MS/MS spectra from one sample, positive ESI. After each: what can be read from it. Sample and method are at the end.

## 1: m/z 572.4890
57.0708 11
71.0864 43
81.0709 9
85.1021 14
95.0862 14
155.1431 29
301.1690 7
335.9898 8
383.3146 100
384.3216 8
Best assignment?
Tentative composition C33H66NO6+. RT = 557 s

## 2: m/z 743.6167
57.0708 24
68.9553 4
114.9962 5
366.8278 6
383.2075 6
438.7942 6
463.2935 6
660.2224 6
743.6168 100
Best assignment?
The ion is C45H84NaO6+. This scan alone may not settle the call. RT = 737 s

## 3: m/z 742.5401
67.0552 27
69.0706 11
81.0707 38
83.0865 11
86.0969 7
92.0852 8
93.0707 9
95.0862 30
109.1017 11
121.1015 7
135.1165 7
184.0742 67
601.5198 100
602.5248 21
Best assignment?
The ion is C41H77NO8P+. Likely class: Glycerophospholipids. RT = 508 s

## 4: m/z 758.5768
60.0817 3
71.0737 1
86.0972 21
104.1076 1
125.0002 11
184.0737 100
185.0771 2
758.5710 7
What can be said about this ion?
By mass alone: 86.0972 C5H12N+. Formula candidates: C40H81NNaO10+ (86% of fragment height). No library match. RT = 475 s

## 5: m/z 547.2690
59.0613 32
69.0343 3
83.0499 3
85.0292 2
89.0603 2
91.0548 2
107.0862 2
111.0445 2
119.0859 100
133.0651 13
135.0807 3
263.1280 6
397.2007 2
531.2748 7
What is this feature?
By mass alone: 133.0651 C9H9O+, 119.0859 C9H11+. Formula: undetermined. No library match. RT = 99 s

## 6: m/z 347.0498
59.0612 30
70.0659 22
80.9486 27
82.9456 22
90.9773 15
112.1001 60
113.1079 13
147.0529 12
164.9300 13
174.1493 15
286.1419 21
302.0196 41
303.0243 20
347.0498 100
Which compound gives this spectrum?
By mass alone: 113.1079 C6H13N2+, 70.0659 C4H8N+. Formula: undetermined. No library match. RT = 50 s

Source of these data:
Sample origin: Homo sapiens
Extract: chloroform/methanol (2:1)
Material: plasma
Method: positive mode (ESI+)
Dataset: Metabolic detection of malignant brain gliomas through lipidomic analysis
